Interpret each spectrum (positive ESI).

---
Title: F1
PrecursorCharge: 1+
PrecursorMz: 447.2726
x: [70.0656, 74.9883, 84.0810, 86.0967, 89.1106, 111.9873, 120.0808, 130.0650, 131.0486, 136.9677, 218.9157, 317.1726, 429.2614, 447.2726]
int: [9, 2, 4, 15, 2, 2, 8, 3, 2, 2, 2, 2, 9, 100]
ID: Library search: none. No formula scored well. Neutral losses: H2O to 429.2614. Fragments with one fitting formula: 130.0650 C9H8N+, 120.0808 C8H10N+, 86.0967 C5H12N+, 84.0810 C5H10N+, 70.0656 C4H8N+. Often a marker: 130.0650 (indole methylene), 120.0808 (phenylalanine immonium), 86.0967 (leucine or isoleucine immonium); isomers are possible. Observed at 4.1 min.

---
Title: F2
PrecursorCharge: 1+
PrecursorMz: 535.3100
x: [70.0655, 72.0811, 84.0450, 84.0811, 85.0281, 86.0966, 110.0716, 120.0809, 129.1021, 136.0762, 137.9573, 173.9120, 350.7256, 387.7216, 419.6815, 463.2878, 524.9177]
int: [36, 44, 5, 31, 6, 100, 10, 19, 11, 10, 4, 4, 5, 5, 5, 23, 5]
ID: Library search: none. No formula scored well. Fragments with one fitting formula: 136.0762 C8H10NO+, 120.0809 C8H10N+, 110.0716 C5H8N3+, 86.0966 C5H12N+, 85.0281 C4H5O2+, 84.0811 C5H10N+, 84.0450 C4H6NO+, 72.0811 C4H10N+, 70.0655 C4H8N+. Often a marker: 120.0809 (phenylalanine immonium), 86.0966 (leucine or isoleucine immonium), 84.0811 (lysine or pipecolate immonium); isomers are possible. Observed at 4.1 min.

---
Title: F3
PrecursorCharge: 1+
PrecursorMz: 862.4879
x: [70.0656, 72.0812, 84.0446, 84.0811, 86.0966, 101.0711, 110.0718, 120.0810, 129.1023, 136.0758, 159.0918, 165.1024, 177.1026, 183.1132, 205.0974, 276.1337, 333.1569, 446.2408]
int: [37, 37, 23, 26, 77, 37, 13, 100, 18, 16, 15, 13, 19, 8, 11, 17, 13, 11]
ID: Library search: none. No formula scored well. Fragments with one fitting formula: 165.1024 C9H13N2O+, 159.0918 C10H11N2+, 136.0758 C8H10NO+, 129.1023 C6H13N2O+, 120.0810 C8H10N+, 101.0711 C4H9N2O+, 86.0966 C5H12N+, 84.0811 C5H10N+, 84.0446 C4H6NO+, 72.0812 C4H10N+, 70.0656 C4H8N+. Often a marker: 136.0758 (tyrosine immonium), 120.0810 (phenylalanine immonium), 86.0966 (leucine or isoleucine immonium); isomers are possible. Observed at 4.2 min.

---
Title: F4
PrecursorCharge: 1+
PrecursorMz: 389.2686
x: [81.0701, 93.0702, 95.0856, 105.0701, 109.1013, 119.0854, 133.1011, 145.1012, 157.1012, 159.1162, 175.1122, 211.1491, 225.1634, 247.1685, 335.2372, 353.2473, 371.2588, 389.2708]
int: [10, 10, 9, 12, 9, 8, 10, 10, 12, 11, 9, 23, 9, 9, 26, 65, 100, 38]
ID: Likely CC(CCC(=O)O)C1CCC2C3C(O)C(O)C4CC(O)CCC4(C)C3CC(O)C12C or a close isomer (C24H40O6, [M+H-2H2O]+). Observed at 4.2 min.
Ranked candidates: 3beta,7alpha,12alpha-Trihydroxychol-5-en-24-oic Acid, CC(CCC(=O)O)C1CCC2C3C(O)C=C4CC(O)CCC4(C)C3CC(O)C12C as [M+H-H2O]+, p=0.11; CC(CCC(=O)O)C1CCC2C3C(O)C(O)C4CC(O)CCC4(C)C3CC(O)C12C as [M+H-2H2O]+, p=0.05; CC(CCC(=O)O)C1CCC2C3C(=O)C(O)C4CC(O)CCC4(C)C3CCC12C as [M+H-H2O]+, p=0.04; none of these, p=0.80
Peak assignments: 81.0701 C6H9+; 93.0702 C7H9+; 95.0856 C7H11+; 105.0701 C8H9+; 109.1013 C8H13+; 119.0854 C9H11+; 133.1011 C10H13+; 145.1012 C11H13+; 157.1012 C12H13+; 159.1162 C12H15+; 175.1122 C12H15O+; 211.1491 C16H19+; 225.1634 C17H21+; 335.2372 C24H31O+; 353.2473 C24H33O2+; 371.2588 C24H35O3+; 389.2708 C24H37O4+ (precursor)

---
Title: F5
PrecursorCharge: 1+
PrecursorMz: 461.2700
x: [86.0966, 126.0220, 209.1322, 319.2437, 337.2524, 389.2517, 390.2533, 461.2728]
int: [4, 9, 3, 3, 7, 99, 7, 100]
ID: Ion formula probably C21H42NaO9+. A better scan would help confirm this. Observed at 4.2 min.
Ranked candidates for C21H42O9 [M+Na]+: CCCCCCOCCOCCOCCOCCOCCOCCOCCC(=O)O, p=0.17; CC(O)COC(C)COC(C)COC(C)COC(C)COC(C)COCCC(=O)O, p=0.08; none of these, p=0.75
Peak assignments: 389.2517 C18H38NaO7+; 461.2728 C21H42NaO9+ (precursor)

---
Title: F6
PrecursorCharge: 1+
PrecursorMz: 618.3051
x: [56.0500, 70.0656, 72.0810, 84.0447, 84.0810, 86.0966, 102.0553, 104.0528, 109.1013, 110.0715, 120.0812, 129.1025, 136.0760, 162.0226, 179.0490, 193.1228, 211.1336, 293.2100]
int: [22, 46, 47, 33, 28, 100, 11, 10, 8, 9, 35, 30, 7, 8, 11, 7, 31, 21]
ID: C28H48N3O10S+; most likely C28H47N3O10S as [M+H]+. No structure assigned. A better scan would help confirm this. Observed at 4.3 min.
Ranked candidates for C28H47N3O10S [M+H]+: CCCCCC(O)C(C=CC(=O)CCCCCCCC(=O)O)SCC(NC(=O)CCC(N)C(=O)O)C(=O)NCC(=O)O (in silico), p=0.10; none of these, p=0.90
Peak assignments: 56.0500 C3H6N+; 70.0656 C4H8N+; 72.0810 C4H10N+; 84.0447 C4H6NO+; 84.0810 C5H10N+; 86.0966 C5H12N+; 102.0553 C4H8NO2+; 104.0528 C4H10NS+; 109.1013 C8H13+; 110.0715 C5H8N3+; 120.0812 C8H10N+; 129.1025 C6H13N2O+; 136.0760 C8H10NO+; 162.0226 C5H8NO3S+; 193.1228 C12H17O2+; 211.1336 C12H19O3+; 293.2100 C16H27N3O2+•

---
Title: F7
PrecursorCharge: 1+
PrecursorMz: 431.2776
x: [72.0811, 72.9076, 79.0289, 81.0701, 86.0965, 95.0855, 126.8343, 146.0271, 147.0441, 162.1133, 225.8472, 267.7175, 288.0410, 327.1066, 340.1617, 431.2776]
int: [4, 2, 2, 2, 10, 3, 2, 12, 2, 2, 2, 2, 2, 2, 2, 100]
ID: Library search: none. No formula scored well. Fragments with one fitting formula: 162.1133 C7H16NO3+, 95.0855 C7H11+, 86.0965 C5H12N+, 81.0701 C6H9+, 79.0289 C4H3N2+, 72.0811 C4H10N+. Often a marker: 86.0965 (leucine or isoleucine immonium); isomers are possible. Observed at 4.3 min.

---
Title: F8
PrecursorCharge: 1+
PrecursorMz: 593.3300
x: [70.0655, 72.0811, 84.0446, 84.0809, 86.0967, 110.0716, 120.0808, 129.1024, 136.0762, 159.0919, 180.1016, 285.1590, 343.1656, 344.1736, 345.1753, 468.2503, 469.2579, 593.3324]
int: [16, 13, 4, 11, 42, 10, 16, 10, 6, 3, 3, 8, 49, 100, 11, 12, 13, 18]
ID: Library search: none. Ranked ion formulas (unconfirmed): C28H45N6O8+, score 0.11. Fragments with one fitting formula: 136.0762 C8H10NO+, 129.1024 C6H13N2O+, 120.0808 C8H10N+, 110.0716 C5H8N3+, 86.0967 C5H12N+, 84.0809 C5H10N+, 72.0811 C4H10N+, 70.0655 C4H8N+. Often a marker: 120.0808 (phenylalanine immonium), 86.0967 (leucine or isoleucine immonium), 70.0655 (proline immonium); isomers are possible. Observed at 4.3 min.

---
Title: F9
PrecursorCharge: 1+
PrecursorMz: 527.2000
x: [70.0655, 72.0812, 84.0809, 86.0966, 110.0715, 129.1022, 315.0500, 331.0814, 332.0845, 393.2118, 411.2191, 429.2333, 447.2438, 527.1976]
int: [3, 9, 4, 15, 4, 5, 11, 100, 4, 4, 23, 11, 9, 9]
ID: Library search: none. No formula scored well. Fragments with one fitting formula: 86.0966 C5H12N+, 72.0812 C4H10N+. Observed at 4.3 min.

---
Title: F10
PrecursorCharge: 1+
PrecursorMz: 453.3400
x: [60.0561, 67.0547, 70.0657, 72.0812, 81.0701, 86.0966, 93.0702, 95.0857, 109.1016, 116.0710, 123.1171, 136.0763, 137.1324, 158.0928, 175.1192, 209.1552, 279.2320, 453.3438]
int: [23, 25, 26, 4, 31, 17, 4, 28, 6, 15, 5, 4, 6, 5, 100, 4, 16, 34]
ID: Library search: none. No formula scored well. Fragments with one fitting formula: 137.1324 C10H17+, 123.1171 C9H15+, 116.0710 C5H10NO2+, 109.1016 C8H13+, 95.0857 C7H11+, 86.0966 C5H12N+, 81.0701 C6H9+, 70.0657 C4H8N+, 67.0547 C5H7+. Often a marker: 86.0966 (leucine or isoleucine immonium), 70.0657 (proline immonium); isomers are possible. Observed at 4.4 min.

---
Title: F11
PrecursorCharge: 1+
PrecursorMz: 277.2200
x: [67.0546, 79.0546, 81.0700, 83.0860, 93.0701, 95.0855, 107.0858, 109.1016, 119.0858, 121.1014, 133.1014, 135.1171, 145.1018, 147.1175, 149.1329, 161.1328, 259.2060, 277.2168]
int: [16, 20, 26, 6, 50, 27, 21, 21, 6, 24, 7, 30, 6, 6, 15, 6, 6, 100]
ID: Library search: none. Ranked ion formulas (unconfirmed): C15H33O2S+, score 0.17. Fragments with one fitting formula: 67.0546 C5H7+. Observed at 4.4 min.

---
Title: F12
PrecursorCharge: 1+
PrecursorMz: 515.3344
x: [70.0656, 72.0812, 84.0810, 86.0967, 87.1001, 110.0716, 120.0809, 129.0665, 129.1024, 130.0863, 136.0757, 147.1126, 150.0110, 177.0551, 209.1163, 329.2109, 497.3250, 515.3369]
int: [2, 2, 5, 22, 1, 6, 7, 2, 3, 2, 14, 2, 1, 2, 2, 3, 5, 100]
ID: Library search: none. Ranked ion formulas (unconfirmed): C27H43N6O4+, score 0.30. Neutral losses: H2O to 497.3250. Fragments with one fitting formula: 147.1126 C6H15N2O2+, 130.0863 C6H12NO2+, 129.1024 C6H13N2O+, 129.0665 C5H9N2O2+, 120.0809 C8H10N+, 110.0716 C5H8N3+, 86.0967 C5H12N+, 84.0810 C5H10N+, 72.0812 C4H10N+, 70.0656 C4H8N+. Often a marker: 120.0809 (phenylalanine immonium), 110.0716 (histidine immonium), 86.0967 (leucine or isoleucine immonium); isomers are possible. Observed at 4.4 min.

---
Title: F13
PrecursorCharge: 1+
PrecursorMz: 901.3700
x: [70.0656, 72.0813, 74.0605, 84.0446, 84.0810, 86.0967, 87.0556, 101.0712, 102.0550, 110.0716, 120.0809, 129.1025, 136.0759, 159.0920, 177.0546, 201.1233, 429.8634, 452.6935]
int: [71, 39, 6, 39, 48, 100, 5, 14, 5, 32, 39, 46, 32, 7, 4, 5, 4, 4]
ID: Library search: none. No formula scored well. Fragments with one fitting formula: 159.0920 C10H11N2+, 136.0759 C8H10NO+, 129.1025 C6H13N2O+, 120.0809 C8H10N+, 110.0716 C5H8N3+, 102.0550 C4H8NO2+, 101.0712 C4H9N2O+, 87.0556 C3H7N2O+, 86.0967 C5H12N+, 84.0810 C5H10N+, 84.0446 C4H6NO+, 74.0605 C3H8NO+, 72.0813 C4H10N+, 70.0656 C4H8N+. Often a marker: 136.0759 (tyrosine immonium), 120.0809 (phenylalanine immonium), 110.0716 (histidine immonium); isomers are possible. Observed at 4.4 min.

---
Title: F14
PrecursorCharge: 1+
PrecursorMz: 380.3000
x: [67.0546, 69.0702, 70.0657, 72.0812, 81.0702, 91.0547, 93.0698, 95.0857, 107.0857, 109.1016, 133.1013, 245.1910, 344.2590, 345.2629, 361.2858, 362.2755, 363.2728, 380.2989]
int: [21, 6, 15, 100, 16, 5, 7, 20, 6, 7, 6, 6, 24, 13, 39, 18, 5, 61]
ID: Ion formula probably C22H39N2O3+. What was isolated is the M+1 isotope of that ion. Observed at 4.4 min.

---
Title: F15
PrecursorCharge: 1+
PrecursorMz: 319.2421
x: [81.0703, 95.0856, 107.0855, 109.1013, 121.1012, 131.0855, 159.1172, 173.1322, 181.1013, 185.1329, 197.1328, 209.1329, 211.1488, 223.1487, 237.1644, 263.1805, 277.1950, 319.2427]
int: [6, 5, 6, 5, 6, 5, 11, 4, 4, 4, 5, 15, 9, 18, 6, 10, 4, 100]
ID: Ion formula probably C24H31+. A better scan would help confirm this. Observed at 4.4 min.
Peak assignments: 81.0703 C6H9+; 95.0856 C7H11+; 107.0855 C8H11+; 109.1013 C8H13+; 121.1012 C9H13+; 131.0855 C10H11+; 159.1172 C12H15+; 173.1322 C13H17+; 181.1013 C14H13+; 185.1329 C14H17+; 197.1328 C15H17+; 209.1329 C16H17+; 211.1488 C16H19+; 223.1487 C17H19+; 237.1644 C18H21+; 263.1805 C20H23+; 277.1950 C21H25+; 319.2427 C24H31+ (precursor)

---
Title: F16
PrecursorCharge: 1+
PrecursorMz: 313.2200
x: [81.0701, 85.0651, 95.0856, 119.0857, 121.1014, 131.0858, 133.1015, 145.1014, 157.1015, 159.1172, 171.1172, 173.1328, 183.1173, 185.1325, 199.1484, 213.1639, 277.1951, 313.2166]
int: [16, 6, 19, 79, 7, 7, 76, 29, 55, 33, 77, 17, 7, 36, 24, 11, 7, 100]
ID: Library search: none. Ranked ion formulas (unconfirmed): C18H33O2S+, score 0.14. Fragments with one fitting formula: 121.1014 C9H13+, 95.0856 C7H11+, 85.0651 C5H9O+, 81.0701 C6H9+. Observed at 4.4 min.

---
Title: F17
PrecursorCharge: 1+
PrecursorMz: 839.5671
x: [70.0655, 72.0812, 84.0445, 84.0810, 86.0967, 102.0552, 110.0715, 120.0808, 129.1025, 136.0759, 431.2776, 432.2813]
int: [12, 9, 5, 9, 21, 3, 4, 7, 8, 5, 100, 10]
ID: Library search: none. No formula scored well. Fragments with one fitting formula: 129.1025 C6H13N2O+, 120.0808 C8H10N+, 86.0967 C5H12N+, 84.0810 C5H10N+, 72.0812 C4H10N+, 70.0655 C4H8N+. Often a marker: 86.0967 (leucine or isoleucine immonium); isomers are possible. Observed at 4.5 min.

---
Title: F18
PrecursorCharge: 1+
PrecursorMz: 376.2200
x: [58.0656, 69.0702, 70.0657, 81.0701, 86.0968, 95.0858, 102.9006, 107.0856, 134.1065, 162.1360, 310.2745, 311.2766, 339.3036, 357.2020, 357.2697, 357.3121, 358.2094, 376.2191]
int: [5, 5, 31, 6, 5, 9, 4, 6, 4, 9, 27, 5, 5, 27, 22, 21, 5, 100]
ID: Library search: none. No formula scored well. Neutral losses: H2O to 358.2094. Fragments with one fitting formula: 107.0856 C8H11+, 95.0858 C7H11+, 86.0968 C5H12N+, 81.0701 C6H9+, 70.0657 C4H8N+, 69.0702 C5H9+, 58.0656 C3H8N+. Often a marker: 86.0968 (leucine or isoleucine immonium), 70.0657 (proline immonium); isomers are possible. Observed at 4.5 min.

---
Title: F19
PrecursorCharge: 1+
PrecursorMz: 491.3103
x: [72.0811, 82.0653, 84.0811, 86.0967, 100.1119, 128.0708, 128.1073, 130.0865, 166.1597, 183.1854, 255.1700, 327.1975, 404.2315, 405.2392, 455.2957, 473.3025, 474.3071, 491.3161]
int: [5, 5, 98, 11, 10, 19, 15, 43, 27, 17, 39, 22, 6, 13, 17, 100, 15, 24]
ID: Ion formula probably C27H43N2O6+. Observed at 4.6 min.
Peak assignments: 72.0811 C4H10N+; 82.0653 C5H8N+; 84.0811 C5H10N+; 86.0967 C5H12N+; 100.1119 C6H14N+; 128.0708 C6H10NO2+; 128.1073 C7H14NO+; 130.0865 C6H12NO2+; 166.1597 C11H20N+; 183.1854 C11H23N2+; 255.1700 C13H23N2O3+; 327.1975 C21H27O3+; 405.2392 C22H33N2O5+; 473.3025 C27H41N2O5+; 491.3161 C27H43N2O6+ (precursor)

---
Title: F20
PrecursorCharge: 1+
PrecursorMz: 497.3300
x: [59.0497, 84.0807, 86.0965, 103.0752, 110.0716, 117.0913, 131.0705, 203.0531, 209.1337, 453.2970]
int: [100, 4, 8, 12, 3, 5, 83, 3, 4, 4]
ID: C24H49O10+; most likely C24H48O10 as [M+H]+. No structure assigned. Observed at 4.6 min.
Ranked candidates for C24H48O10 [M+H]+: CC(O)COC(C)COC(C)COC(C)COC(C)COC(C)COC(C)COC(C)C(=O)O (in silico), p=0.18; CC(O)COC(C)COC(C)COC(C)C(=O)OC(C)COC(C)COC(C)COC(C)CO, p=0.05; CC(O)COC(C)COC(C)COC(C)COC(C)COC(C)COC(C)COCCC(=O)O, p=0.04; none of these, p=0.73
Peak assignments: 59.0497 C3H7O+; 103.0752 C5H11O2+; 117.0913 C6H13O2+; 131.0705 C6H11O3+

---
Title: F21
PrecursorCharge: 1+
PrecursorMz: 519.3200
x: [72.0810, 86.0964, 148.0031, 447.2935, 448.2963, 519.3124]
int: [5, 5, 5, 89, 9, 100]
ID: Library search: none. No formula scored well. Fragments with one fitting formula: 86.0964 C5H12N+, 72.0810 C4H10N+. Observed at 4.6 min.

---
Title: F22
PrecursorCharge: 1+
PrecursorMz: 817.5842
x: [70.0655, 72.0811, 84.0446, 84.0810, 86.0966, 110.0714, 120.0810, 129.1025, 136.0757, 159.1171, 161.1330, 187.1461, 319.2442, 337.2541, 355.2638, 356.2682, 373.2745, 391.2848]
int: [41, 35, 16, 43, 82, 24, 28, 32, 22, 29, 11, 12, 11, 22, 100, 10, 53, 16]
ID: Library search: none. No formula scored well. Fragments with one fitting formula: 161.1330 C12H17+, 159.1171 C12H15+, 136.0757 C8H10NO+, 129.1025 C6H13N2O+, 120.0810 C8H10N+, 110.0714 C5H8N3+, 86.0966 C5H12N+, 84.0810 C5H10N+, 84.0446 C4H6NO+, 72.0811 C4H10N+, 70.0655 C4H8N+. Often a marker: 136.0757 (tyrosine immonium), 120.0810 (phenylalanine immonium), 110.0714 (histidine immonium); isomers are possible. Observed at 4.6 min.

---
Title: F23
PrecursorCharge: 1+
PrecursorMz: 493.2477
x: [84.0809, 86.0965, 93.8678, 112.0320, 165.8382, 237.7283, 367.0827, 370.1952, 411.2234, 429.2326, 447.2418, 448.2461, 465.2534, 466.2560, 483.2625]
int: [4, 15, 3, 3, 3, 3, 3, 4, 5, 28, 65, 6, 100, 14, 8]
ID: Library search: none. Ranked ion formulas (unconfirmed): C24H37N4O5S+, score 0.32. Neutral losses: CO to 465.2534, CH2O2 to 447.2418, CH2O2 + H2O to 429.2326. Fragments with one fitting formula: 86.0965 C5H12N+. Often a marker: 86.0965 (leucine or isoleucine immonium); isomers are possible. Observed at 4.7 min.

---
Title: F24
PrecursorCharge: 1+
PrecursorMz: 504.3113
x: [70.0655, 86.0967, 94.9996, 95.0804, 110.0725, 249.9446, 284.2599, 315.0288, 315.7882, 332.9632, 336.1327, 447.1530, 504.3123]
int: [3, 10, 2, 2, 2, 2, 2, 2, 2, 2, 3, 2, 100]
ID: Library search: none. Ranked ion formulas (unconfirmed): C32H42NO4+, score 0.36. Fragments with one fitting formula: 86.0967 C5H12N+, 70.0655 C4H8N+. Often a marker: 86.0967 (leucine or isoleucine immonium), 70.0655 (proline immonium); isomers are possible. Observed at 4.7 min.

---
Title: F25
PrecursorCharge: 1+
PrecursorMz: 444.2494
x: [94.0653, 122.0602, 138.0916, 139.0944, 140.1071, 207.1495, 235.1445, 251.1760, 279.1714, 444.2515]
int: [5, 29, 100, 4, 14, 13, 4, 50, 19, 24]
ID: Ion formula probably C24H34N3O5+. Another ion of the same compound would help confirm this. Observed at 4.7 min.
Peak assignments: 94.0653 C6H8N+; 122.0602 C7H8NO+; 138.0916 C8H12NO+; 140.1071 C8H14NO+; 207.1495 C12H19N2O+; 251.1760 C14H23N2O2+; 279.1714 C15H23N2O3+; 444.2515 C24H34N3O5+ (precursor)

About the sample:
Sample origin: Mus musculus
Instrument: Q Exactive
Preparation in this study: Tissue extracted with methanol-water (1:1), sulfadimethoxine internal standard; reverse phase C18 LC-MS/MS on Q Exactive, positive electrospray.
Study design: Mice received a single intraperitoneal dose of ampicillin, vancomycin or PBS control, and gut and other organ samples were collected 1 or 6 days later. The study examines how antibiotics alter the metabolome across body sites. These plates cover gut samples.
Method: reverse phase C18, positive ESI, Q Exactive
Extract: methanol-water (1:1)
Study: ABX 3D Mouse Plates 1-16
MassIVE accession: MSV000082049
